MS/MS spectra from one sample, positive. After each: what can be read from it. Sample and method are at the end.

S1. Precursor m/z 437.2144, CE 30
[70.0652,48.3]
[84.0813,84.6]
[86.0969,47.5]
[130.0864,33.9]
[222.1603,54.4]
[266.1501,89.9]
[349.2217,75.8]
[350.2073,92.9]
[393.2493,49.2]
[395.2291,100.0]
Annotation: The ion is C19H29N6O6+. This scan alone may not settle the call. Confidence 0.98. The spectrum may be mixed. It comes off at 4.8 min.
Peak assignments: 70.0652 C4H8N+; 84.0813 C5H10N+; 86.0969 C5H12N+; 130.0864 C6H12NO2+; 222.1603 C12H20N3O+; 266.1501 C13H20N3O3+; 350.2073 C18H28N3O4+ (CHN3O2 lost)

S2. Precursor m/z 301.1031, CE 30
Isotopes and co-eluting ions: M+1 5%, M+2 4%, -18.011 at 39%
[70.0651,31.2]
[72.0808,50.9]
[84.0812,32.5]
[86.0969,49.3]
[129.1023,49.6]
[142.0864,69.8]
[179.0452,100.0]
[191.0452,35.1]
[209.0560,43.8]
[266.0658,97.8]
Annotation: C12H17N2O7+; most likely C12H16N2O7 as [M+H]+. No structure assigned. Confidence 0.83. It comes off at 4.7 min.
Peak assignments: 70.0651 C4H8N+; 72.0808 C4H10N+; 84.0812 C5H10N+; 86.0969 C5H12N+; 129.1023 C6H13N2O+; 142.0864 C7H12NO2+; 179.0452 C8H7N2O3+; 191.0452 C9H7N2O3+; 209.0560 C9H9N2O4+ (C3H8O3 lost); 266.0658 C12H12NO6+ (H2O + NH3 lost)

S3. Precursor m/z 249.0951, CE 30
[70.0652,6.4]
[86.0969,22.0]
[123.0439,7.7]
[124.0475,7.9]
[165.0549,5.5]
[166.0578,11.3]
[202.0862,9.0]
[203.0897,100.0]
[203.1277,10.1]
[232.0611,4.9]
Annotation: The ion is C13H14NO4+. What was isolated is the M+1 isotope of that ion. The spectrum may be mixed. It comes off at 4.7 min.

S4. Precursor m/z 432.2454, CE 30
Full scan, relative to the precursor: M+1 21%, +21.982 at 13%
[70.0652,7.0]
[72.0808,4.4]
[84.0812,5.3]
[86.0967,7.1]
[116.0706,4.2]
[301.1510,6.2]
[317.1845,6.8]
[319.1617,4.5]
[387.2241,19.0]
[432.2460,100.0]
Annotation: Ion formula probably C18H34N5O7+. Confidence 0.77. It comes off at 4.7 min.
Peak assignments: 70.0652 C4H8N+; 72.0808 C4H10N+; 84.0812 C5H10N+; 86.0967 C5H12N+; 116.0706 C5H10NO2+; 301.1510 C12H21N4O5+; 319.1617 C12H23N4O6+; 387.2241 C17H31N4O6+ (CH3NO lost); 432.2460 precursor

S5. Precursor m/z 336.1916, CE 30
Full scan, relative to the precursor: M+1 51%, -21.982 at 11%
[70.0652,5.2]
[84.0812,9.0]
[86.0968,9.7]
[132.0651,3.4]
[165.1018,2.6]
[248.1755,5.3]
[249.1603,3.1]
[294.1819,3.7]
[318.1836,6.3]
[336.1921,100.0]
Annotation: Neutral losses: C2H2O to 294.1819. Small ions: 132.0651 C5H10NO3+, 86.0968 C5H12N+, 84.0812 C5H10N+, 70.0652 C4H8N+. Commonly read as 86.0968 (leucine or isoleucine immonium), 84.0812 (lysine or pipecolate immonium), 70.0652 (proline immonium), though other structures fit. It comes off at 4.7 min.

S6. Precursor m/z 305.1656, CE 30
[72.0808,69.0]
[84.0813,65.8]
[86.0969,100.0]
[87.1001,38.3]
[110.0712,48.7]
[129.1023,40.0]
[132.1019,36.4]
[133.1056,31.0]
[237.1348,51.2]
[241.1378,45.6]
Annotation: Small ions: 132.1019 C6H14NO2+, 129.1023 C6H13N2O+, 110.0712 C5H8N3+, 86.0969 C5H12N+, 84.0813 C5H10N+, 72.0808 C4H10N+. Commonly read as 110.0712 (histidine immonium), 86.0969 (leucine or isoleucine immonium), 84.0813 (lysine or pipecolate immonium), though other structures fit. The spectrum may be mixed. It comes off at 4.7 min.

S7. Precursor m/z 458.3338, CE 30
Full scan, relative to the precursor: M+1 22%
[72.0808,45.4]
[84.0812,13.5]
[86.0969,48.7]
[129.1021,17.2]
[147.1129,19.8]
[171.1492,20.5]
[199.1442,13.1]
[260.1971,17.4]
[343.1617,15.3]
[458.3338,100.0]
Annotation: C22H44N5O5+; most likely C22H43N5O5 as [M+H]+. No structure assigned. Likely class: Polypeptides. Confidence 0.87. It comes off at 4.7 min.
Peak assignments: 72.0808 C4H10N+; 84.0812 C5H10N+; 86.0969 C5H12N+; 129.1021 C6H13N2O+; 147.1129 C6H15N2O2+; 171.1492 C9H19N2O+; 199.1442 C10H19N2O2+; 260.1971 C12H26N3O3+; 458.3338 precursor
Ranked candidates for C22H43N5O5 [M+H]+: CC(C)CC(NC(=O)C(NC(=O)C(N)C(C)C)C(C)C)C(=O)NC(CCCCN)C(=O)O (in silico) (8%); CCC(C)C(NC(=O)C(NC(=O)C(N)C(C)C)C(C)C)C(=O)NC(CCCCN)C(=O)O (in silico) (3%); other (89%)

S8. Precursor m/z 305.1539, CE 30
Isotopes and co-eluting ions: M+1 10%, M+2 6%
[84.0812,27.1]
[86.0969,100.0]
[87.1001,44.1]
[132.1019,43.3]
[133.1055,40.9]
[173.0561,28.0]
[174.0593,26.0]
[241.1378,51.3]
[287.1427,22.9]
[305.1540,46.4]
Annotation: C12H22N3O6+; most likely C12H21N3O6 as [M+H]+. No structure assigned. What was isolated is the M+1 isotope of that ion. Confidence 0.92. It comes off at 4.7 min.

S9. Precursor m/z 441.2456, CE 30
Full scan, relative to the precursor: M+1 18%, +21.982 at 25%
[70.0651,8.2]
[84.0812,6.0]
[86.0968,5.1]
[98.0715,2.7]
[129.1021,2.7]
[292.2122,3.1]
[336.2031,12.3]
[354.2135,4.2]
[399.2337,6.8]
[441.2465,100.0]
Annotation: Small ions: 129.1021 C6H13N2O+, 98.0715 C4H8N3+, 86.0968 C5H12N+, 84.0812 C5H10N+, 70.0651 C4H8N+. Commonly read as 86.0968 (leucine or isoleucine immonium), 84.0812 (lysine or pipecolate immonium), 70.0651 (proline immonium), though other structures fit. It comes off at 4.7 min.

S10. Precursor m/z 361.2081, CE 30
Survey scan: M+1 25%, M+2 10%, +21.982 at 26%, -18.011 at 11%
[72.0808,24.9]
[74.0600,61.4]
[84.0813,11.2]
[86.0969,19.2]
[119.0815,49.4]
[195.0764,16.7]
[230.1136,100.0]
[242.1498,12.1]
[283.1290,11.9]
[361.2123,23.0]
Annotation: [M+H]+ of C15H28N4O6; a weak lead is Thr-Gln-Ile, CCC(C)C(NC(=O)C(CCC(N)=O)NC(=O)C(N)C(C)O)C(=O)O or something close to it. Confidence 0.51. It comes off at 4.7 min.
Peak assignments: 72.0808 C4H10N+; 74.0600 C3H8NO+; 84.0813 C5H10N+; 86.0969 C5H12N+; 119.0815 C4H11N2O2+; 195.0764 C9H11N2O3+; 230.1136 C9H16N3O4+; 242.1498 C11H20N3O3+; 283.1290 C13H19N2O5+ (C2H10N2O lost); 361.2123 precursor
Ranked candidates for C15H28N4O6 [M+H]+: Thr-Gln-Leu, CC(C)CC(NC(=O)C(CCC(N)=O)NC(=O)C(N)C(C)O)C(=O)O (17%); Thr-Gln-Ile, CCC(C)C(NC(=O)C(CCC(N)=O)NC(=O)C(N)C(C)O)C(=O)O (9%); other (74%)

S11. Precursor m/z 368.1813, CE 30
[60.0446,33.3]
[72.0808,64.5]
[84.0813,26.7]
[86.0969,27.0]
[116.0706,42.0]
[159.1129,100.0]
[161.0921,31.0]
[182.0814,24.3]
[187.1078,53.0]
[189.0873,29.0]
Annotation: [M+H]+ of C17H25N3O6; a weak lead is Ser-Val-Tyr, CC(C)C(NC(=O)C(N)CO)C(=O)NC(Cc1ccc(O)cc1)C(=O)O or something close to it. Confidence 0.52. The spectrum may be mixed. It comes off at 4.7 min.
Peak assignments: 60.0446 C2H6NO+; 72.0808 C4H10N+; 84.0813 C5H10N+; 86.0969 C5H12N+; 116.0706 C5H10NO2+; 159.1129 C7H15N2O2+; 161.0921 C6H13N2O3+; 182.0814 C9H12NO3+; 187.1078 C8H15N2O3+; 189.0873 C7H13N2O4+
Ranked candidates for C17H25N3O6 [M+H]+: Ser-Val-Tyr, CC(C)C(NC(=O)C(N)CO)C(=O)NC(Cc1ccc(O)cc1)C(=O)O (28%); other (72%)

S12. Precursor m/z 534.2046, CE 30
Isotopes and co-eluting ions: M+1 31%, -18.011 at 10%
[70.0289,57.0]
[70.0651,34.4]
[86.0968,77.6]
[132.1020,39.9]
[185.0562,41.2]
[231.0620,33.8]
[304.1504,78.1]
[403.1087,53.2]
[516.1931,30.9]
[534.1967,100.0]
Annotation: Small ions: 132.1020 C6H14NO2+, 86.0968 C5H12N+, 70.0651 C4H8N+, 70.0289 C3H4NO+. Commonly read as 86.0968 (leucine or isoleucine immonium), 70.0651 (proline immonium), though other structures fit. It comes off at 4.7 min.

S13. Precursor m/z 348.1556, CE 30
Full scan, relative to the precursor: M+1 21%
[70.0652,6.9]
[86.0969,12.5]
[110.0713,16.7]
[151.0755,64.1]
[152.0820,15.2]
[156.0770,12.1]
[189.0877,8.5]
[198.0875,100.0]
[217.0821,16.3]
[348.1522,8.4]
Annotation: C17H22N3O5+; most likely C17H21N3O5 as [M+H]+. No structure assigned. Confidence 0.81. It comes off at 4.7 min.
Peak assignments: 70.0652 C4H8N+; 86.0969 C5H12N+; 110.0713 C5H8N3+; 151.0755 C9H11O2+; 152.0820 C7H10N3O+; 156.0770 C6H10N3O2+; 189.0877 C7H13N2O4+; 198.0875 C8H12N3O3+; 217.0821 C8H13N2O5+; 348.1522 precursor

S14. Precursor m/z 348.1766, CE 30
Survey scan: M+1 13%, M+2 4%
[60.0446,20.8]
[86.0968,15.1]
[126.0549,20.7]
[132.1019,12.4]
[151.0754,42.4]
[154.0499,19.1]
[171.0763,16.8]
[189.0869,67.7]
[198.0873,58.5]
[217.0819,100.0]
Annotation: [M+H]+ of C14H25N3O7; a weak lead is Ser-Glu-Ile, CCC(C)C(NC(=O)C(CCC(=O)O)NC(=O)C(N)CO)C(=O)O or something close to it. Confidence 0.51. It comes off at 4.7 min.
Peak assignments: 60.0446 C2H6NO+; 86.0968 C5H12N+; 126.0549 C6H8NO2+; 132.1019 C6H14NO2+; 151.0754 C9H11O2+; 154.0499 C7H8NO3+; 171.0763 C7H11N2O3+; 189.0869 C7H13N2O4+; 198.0873 C8H12N3O3+; 217.0819 C8H13N2O5+
Ranked candidates for C14H25N3O7 [M+H]+: Ser-Glu-Leu, CC(C)CC(NC(=O)C(CCC(=O)O)NC(=O)C(N)CO)C(=O)O (24%); Ser-Glu-Ile, CCC(C)C(NC(=O)C(CCC(=O)O)NC(=O)C(N)CO)C(=O)O (7%); other (69%)

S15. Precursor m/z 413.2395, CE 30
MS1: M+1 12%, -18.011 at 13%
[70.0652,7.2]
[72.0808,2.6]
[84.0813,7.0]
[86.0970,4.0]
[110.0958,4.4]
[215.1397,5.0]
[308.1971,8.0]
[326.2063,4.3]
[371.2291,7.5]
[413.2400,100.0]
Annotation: Neutral losses: C2H2O to 371.2291. Tentative formulas, best first: C19H33N4O6+ 0.60. If right, neutral C19H32N4O6, [M+H]+. Under C19H33N4O6+: assigned ions: 371.2291 C17H31N4O5+, 308.1971 C16H26N3O3+, 215.1397 C10H19N2O3+, 110.0958 C7H12N+, 86.0970 C5H12N+, 84.0813 C5H10N+, 72.0808 C4H10N+, 70.0652 C4H8N+. It comes off at 4.7 min.

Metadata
Mass spectrometer: Thermo Q Exactive Orbitrap
Study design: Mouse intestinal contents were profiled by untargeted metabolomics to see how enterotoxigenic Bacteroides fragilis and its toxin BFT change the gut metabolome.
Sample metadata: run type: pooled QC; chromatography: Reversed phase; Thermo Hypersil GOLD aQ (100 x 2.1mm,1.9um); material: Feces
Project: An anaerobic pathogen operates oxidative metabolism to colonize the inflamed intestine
